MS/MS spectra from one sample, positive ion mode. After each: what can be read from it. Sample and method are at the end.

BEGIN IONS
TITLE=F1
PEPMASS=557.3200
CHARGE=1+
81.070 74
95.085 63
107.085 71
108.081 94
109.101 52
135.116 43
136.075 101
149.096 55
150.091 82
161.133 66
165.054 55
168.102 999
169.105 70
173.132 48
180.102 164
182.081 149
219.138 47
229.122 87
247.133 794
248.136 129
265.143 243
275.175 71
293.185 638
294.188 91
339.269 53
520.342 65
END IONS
By mass alone: 161.133 C12H17+, 109.101 C8H13+, 108.081 C7H10N+, 107.085 C8H11+, 95.085 C7H11+, 81.070 C6H9+. Retention time: 250 s.

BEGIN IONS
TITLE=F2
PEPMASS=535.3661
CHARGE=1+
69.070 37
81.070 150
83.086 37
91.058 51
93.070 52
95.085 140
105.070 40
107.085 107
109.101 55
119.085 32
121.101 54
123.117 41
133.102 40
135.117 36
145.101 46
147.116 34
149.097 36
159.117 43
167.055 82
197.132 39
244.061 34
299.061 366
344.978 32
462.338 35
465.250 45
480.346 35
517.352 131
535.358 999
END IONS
By mass alone: 159.117 C12H15+, 149.097 C10H13O+, 147.116 C11H15+, 145.101 C11H13+, 135.117 C10H15+, 133.102 C10H13+, 123.117 C9H15+, 121.101 C9H13+, 119.085 C9H11+, 109.101 C8H13+, 107.085 C8H11+, 105.070 C8H9+, 95.085 C7H11+, 93.070 C7H9+, 83.086 C6H11+, 81.070 C6H9+, 69.070 C5H9+. Retention time: 249 s.

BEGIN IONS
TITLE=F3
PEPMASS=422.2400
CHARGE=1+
81.070 46 C6H9+
93.070 52 C7H9+
95.085 63 C7H11+
107.086 54 C8H11+
108.081 45 C7H10N+
109.101 45 C8H13+
119.086 45 C9H11+
130.065 999 C9H8N+
131.069 95
145.101 42 C11H13+
150.091 44 C9H12NO+
159.117 43 C12H15+
168.102 416 C9H14NO2+
169.104 42
180.102 246 C10H14NO2+
275.176 49 C16H23N2O2+
293.185 286 C16H25N2O3+
294.189 54
299.138 76 C17H19N2O3+
341.248 73
351.231 65 C24H31O2+ (loss of CHN3O)
369.242 101 C22H31N3O2+•
387.254 72
405.264 135
END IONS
Likely formula C25H31N3O3 ([M+H]+, ion C25H32N3O3+). Estimated probability 0.85. Retention time: 255 s.

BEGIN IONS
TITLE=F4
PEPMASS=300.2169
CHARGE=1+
55.055 211 C4H7+
58.066 379 C3H8N+
67.055 475 C5H7+
69.070 489 C5H9+
81.070 821 C6H9+
83.086 410 C6H11+
93.070 399 C7H9+
95.085 999 C7H11+
97.101 375 C7H13+
107.086 591 C8H11+
109.101 793 C8H13+
121.101 581 C9H13+
123.117 348 C9H15+
125.096 569 C8H13O+
131.086 430 C10H11+
133.101 643 C10H13+
135.117 544 C10H15+
145.101 625 C11H13+
147.117 695 C11H15+
159.117 545 C12H15+
161.133 210 C12H17+
171.117 377 C13H15+
173.133 542 C13H17+
189.112 527 C9H17O4+
199.148 332 C15H19+
253.196 597
255.211 665
283.240 606
END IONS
Best ion formula, uncertain: C16H30NO4+. Estimated probability 0.59. Retention time: 250 s.

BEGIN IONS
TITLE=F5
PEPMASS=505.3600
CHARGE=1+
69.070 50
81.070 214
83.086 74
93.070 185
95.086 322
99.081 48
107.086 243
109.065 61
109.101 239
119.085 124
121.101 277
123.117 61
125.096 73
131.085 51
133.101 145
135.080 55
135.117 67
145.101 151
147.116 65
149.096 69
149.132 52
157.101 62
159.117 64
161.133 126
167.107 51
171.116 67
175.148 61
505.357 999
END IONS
By mass alone: 171.116 C13H15+, 161.133 C12H17+, 159.117 C12H15+, 157.101 C12H13+, 149.132 C11H17+, 147.116 C11H15+, 145.101 C11H13+, 135.117 C10H15+, 133.101 C10H13+, 131.085 C10H11+, 123.117 C9H15+, 121.101 C9H13+, 119.085 C9H11+, 109.101 C8H13+, 107.086 C8H11+, 95.086 C7H11+, 93.070 C7H9+, 83.086 C6H11+, 81.070 C6H9+, 69.070 C5H9+. Retention time: 251 s.

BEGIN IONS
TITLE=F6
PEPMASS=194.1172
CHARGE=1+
58.066 148 C3H8N+
89.060 28
107.049 17 C7H7O+ (loss of C4H9NO)
107.960 156
108.961 32
109.959 168
111.968 18
135.044 419 C8H7O2+ (loss of C3H9N)
136.047 39
147.117 18
151.950 53
153.948 45
169.960 35
171.959 33
177.164 32
194.117 999 C11H16NO2+ (precursor)
END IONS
Likely formula C11H15NO2 ([M+H]+, ion C11H16NO2+). Likely class: Benzene and substituted derivatives. Estimated probability 0.90. Retention time: 253 s.

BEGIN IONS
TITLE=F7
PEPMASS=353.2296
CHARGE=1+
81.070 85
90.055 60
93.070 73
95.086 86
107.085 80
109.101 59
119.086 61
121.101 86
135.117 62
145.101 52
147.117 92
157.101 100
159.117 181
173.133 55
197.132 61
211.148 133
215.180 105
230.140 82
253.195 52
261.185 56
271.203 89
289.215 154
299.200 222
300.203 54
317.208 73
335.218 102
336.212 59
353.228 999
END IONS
Precursor loses H2O to 335.218, 2 H2O to 317.208, CH2O2 + H2O to 289.215. By mass alone: 173.133 C13H17+, 159.117 C12H15+, 157.101 C12H13+, 147.117 C11H15+, 145.101 C11H13+, 135.117 C10H15+, 121.101 C9H13+, 119.086 C9H11+, 109.101 C8H13+, 107.085 C8H11+, 95.086 C7H11+, 93.070 C7H9+, 90.055 C3H8NO2+, 81.070 C6H9+. Retention time: 251 s.

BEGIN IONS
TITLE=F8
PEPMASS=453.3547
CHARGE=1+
69.070 96 C5H9+
81.070 199 C6H9+
85.065 227 C5H9O+
93.070 96 C7H9+
95.086 192 C7H11+
107.085 170 C8H11+
109.101 257 C8H13+
119.085 137 C9H11+
121.101 167 C9H13+
123.117 105 C9H15+
125.096 261 C8H13O+
133.102 117 C10H13+
135.117 101 C10H15+
145.101 116 C11H13+
147.117 92 C11H15+
159.117 142 C12H15+
161.133 122 C12H17+
171.117 92 C13H15+
173.132 94 C13H17+
201.164 133 C15H21+
213.164 103 C16H21+
253.195 164
283.241 183
381.316 333 C27H41O+ (loss of H8O4)
382.318 106
399.328 130 C27H43O2+ (loss of 3 H2O)
411.251 999
412.250 340
END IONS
Likely formula C27H48O5 ([M+H]+, ion C27H49O5+). Likely class: Steroids and steroid derivatives. Estimated probability 0.98. Retention time: 253 s.

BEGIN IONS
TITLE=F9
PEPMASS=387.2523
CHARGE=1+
81.070 78 C6H9+
93.070 48 C7H9+
95.086 104 C7H11+
107.085 44 C8H11+
109.101 42 C8H13+
119.085 60 C9H11+
121.065 42 C8H9O+
121.101 63 C9H13+
131.086 40 C10H11+
133.101 83 C10H13+
135.116 42 C10H15+
145.101 62 C11H13+
147.117 69 C11H15+
157.101 50 C12H13+
159.117 56 C12H15+
173.096 106 C12H13O+
175.112 123 C12H15O+
181.121 43 C11H17O2+
227.143 54 C16H19O+
275.200 77 C18H27O2+
315.193 41
333.221 49 C24H29O+ (loss of 3 H2O)
351.232 173 C24H31O2+ (loss of 2 H2O)
352.235 53
369.242 999 C24H33O3+ (loss of H2O)
370.246 326
371.225 69
387.253 382 C24H35O4+ (precursor)
END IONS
Likely formula C24H34O4 ([M+H]+, ion C24H35O4+). Likely class: Steroids and steroid derivatives. Estimated probability 0.88. Retention time: 248 s.

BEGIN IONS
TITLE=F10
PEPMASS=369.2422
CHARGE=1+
81.070 125 C6H9+
93.070 65 C7H9+
95.086 145 C7H11+
105.070 92 C8H9+
107.085 103 C8H11+
109.101 97 C8H13+
119.086 61 C9H11+
121.065 63 C8H9O+
121.101 90 C9H13+
124.087 230
131.085 66 C10H11+
133.101 76 C10H13+
145.101 92 C11H13+
147.117 93 C11H15+
157.102 109 C12H13+
159.117 112 C12H15+
171.116 69 C13H15+
173.096 96 C12H13O+
175.112 129 C12H15O+
211.093 158
227.142 56 C16H19O+
269.190 59 C19H25O+
287.198 104
299.200 99 C20H27O2+ (loss of C4H6O)
337.096 140
351.232 183 C24H31O2+ (loss of H2O)
352.235 66
369.242 999 C24H33O3+ (precursor)
END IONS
Best ion formula, uncertain: C24H33O3+. This scan alone may not settle the call. Estimated probability 0.79. Retention time: 249 s.

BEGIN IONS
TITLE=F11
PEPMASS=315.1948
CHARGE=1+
69.070 115 C5H9+
81.070 242 C6H9+
85.065 178 C5H9O+
93.070 109 C7H9+
95.085 215 C7H11+
107.086 143 C8H11+
109.101 223 C8H13+
121.101 122 C9H13+
133.101 144 C10H13+
147.080 999 C10H11O+
149.060 566 C9H9O2+
149.096 140 C10H13O+
151.039 134 C8H7O3+
159.117 118 C12H15+
163.111 189 C11H15O+
175.112 183 C12H15O+
187.112 266 C13H15O+
189.128 120 C13H17O+
209.132 142 C16H17+
213.128 125 C15H17O+
227.143 153 C16H19O+ (loss of C4H8O2)
251.179 190 C19H23+ (loss of CH2O2 + H2O)
267.175 109 C19H23O+ (loss of CH4O2)
269.190 564 C19H25O+ (loss of CH2O2)
270.193 141
297.185 269 C20H25O2+ (loss of H2O)
297.222 117
315.195 762 C20H27O3+ (precursor)
END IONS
Tentatively CC(C)c1ccc2c(c1)C(=O)CC1C(C)(C(=O)O)CCCC21C or a related isomer (C20H26O3, [M+H]+). Estimated probability 0.55. Retention time: 256 s.
Candidates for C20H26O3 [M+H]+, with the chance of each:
  CC(C)c1ccc2c(c1)C(=O)CC1C(C)(C(=O)O)CCCC21C: 0.34
  CC(C)c1ccc2c(c1)C(=O)CC1C(C)(OC=O)CCCC21C: 0.07
  12-Oxograndiflorenic acid, C=C1CC23CCC4C(C)(C(=O)O)CCCC4(C)C2=CC(=O)C1C3: 0.05
  other: 0.54

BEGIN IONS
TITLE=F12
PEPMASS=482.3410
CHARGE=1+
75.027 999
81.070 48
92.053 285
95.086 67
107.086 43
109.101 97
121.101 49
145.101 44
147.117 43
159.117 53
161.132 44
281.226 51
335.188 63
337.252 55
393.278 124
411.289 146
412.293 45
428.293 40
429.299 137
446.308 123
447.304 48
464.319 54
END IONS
By mass alone: 159.117 C12H15+, 109.101 C8H13+, 95.086 C7H11+. Retention time: 252 s.

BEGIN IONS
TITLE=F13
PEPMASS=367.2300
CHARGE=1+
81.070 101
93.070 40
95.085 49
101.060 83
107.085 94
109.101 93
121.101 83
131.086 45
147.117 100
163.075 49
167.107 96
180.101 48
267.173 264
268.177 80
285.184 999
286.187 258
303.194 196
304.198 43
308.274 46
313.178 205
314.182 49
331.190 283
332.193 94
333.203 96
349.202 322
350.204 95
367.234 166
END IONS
Best ion formula, uncertain: C20H32NO5+. The selected precursor is its M+1 isotope peak. Estimated probability 0.74. Retention time: 255 s.

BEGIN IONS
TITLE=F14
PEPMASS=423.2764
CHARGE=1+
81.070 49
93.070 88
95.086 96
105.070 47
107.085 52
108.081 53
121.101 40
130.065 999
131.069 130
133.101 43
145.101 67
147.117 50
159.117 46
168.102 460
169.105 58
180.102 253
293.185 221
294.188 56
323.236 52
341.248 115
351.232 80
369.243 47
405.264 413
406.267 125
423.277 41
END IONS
Best ion formula, uncertain: C24H39O6+. This scan alone may not settle the call. Much of the strong signal is not assigned to this ion. Retention time: 252 s.

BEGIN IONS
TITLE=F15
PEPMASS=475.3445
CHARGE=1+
69.070 124 C5H9+
81.070 234 C6H9+
85.065 118 C5H9O+
93.070 154 C7H9+
95.086 289 C7H11+
105.070 105 C8H9+
107.086 230 C8H11+
109.101 176 C8H13+
119.086 87 C9H11+
121.101 200 C9H13+
123.117 97 C9H15+
133.101 135 C10H13+
135.117 109 C10H15+
145.101 96 C11H13+
147.116 101 C11H15+
149.096 163 C10H13O+
149.132 68 C11H17+
157.101 50 C12H13+
159.117 94 C12H15+
161.133 83 C12H17+
165.091 100 C10H13O2+
171.117 49 C13H15+
173.132 75 C13H17+
253.194 51 C19H25+
421.310 85 C29H41O2+ (loss of 3 H2O)
439.320 128 C29H43O3+ (loss of 2 H2O)
457.333 101 C29H45O4+ (loss of H2O)
475.341 999 C29H47O5+ (precursor)
END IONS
Likely formula C29H46O5 ([M+H]+, ion C29H47O5+). This scan alone may not settle the call. Estimated probability 0.72. Retention time: 254 s.
Candidates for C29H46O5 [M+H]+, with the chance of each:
  16-Desacetylfusidic acid, CC(C)=CCCC(C(=O)O)=C1C(O)CC2(C)C1CC(O)C1C3(C)CCC(O)C(C)C3CCC12C: 0.15
  other: 0.85

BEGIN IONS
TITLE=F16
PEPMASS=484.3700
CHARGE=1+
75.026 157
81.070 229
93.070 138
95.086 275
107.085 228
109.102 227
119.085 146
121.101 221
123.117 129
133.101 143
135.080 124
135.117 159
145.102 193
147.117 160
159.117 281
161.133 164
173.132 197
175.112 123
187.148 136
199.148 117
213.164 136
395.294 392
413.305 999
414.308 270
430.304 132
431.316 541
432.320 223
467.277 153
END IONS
By mass alone: 173.132 C13H17+, 161.133 C12H17+, 159.117 C12H15+, 147.117 C11H15+, 145.102 C11H13+, 135.117 C10H15+, 133.101 C10H13+, 123.117 C9H15+, 121.101 C9H13+, 119.085 C9H11+, 109.102 C8H13+, 107.085 C8H11+, 95.086 C7H11+, 93.070 C7H9+, 81.070 C6H9+. Retention time: 249 s.

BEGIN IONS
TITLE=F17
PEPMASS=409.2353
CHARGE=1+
69.070 24 C5H9+
81.070 47 C6H9+
93.070 45 C7H9+
95.085 47 C7H11+
105.070 34 C8H9+
107.085 51 C8H11+
109.101 48 C8H13+
119.085 26 C9H11+
121.101 36 C9H13+
133.102 50 C10H13+
135.117 46 C10H15+
145.101 42 C11H13+
147.117 42 C11H15+
157.101 24 C12H13+
159.117 72 C12H15+
161.133 41 C12H17+
173.132 26 C13H17+
177.128 27 C12H17O+
213.164 25 C16H21+
336.240 31 C22H33NaO+•
337.251 35
354.250 62
355.263 211
356.266 48
372.262 45
373.272 65
390.270 31
409.235 999 C24H34NaO4+ (precursor)
END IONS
Best ion formula, uncertain: C24H34NaO4+. Estimated probability 0.60. Retention time: 250 s.

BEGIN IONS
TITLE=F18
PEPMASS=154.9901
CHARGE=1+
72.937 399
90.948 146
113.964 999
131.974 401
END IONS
Likely inorganic or metal-containing ion. Estimated probability 0.80. Retention time: 248 s.

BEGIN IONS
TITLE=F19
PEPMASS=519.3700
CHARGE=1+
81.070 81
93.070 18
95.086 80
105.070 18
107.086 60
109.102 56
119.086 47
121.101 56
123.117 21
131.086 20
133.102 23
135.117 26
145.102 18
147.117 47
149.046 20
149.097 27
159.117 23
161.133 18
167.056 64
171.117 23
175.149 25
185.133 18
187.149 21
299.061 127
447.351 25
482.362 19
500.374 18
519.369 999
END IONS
By mass alone: 171.117 C13H15+, 161.133 C12H17+, 159.117 C12H15+, 149.097 C10H13O+, 147.117 C11H15+, 145.102 C11H13+, 135.117 C10H15+, 133.102 C10H13+, 131.086 C10H11+, 123.117 C9H15+, 121.101 C9H13+, 119.086 C9H11+, 109.102 C8H13+, 107.086 C8H11+, 105.070 C8H9+, 95.086 C7H11+, 93.070 C7H9+, 81.070 C6H9+. Retention time: 250 s.

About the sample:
Organism: Rattus norvegicus
MS platform: Q Exactive
Preparation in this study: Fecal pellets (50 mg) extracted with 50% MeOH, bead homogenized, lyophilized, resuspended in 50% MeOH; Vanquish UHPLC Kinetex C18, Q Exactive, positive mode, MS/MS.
Sample metadata: material: feces
Title: ONR RatStudy
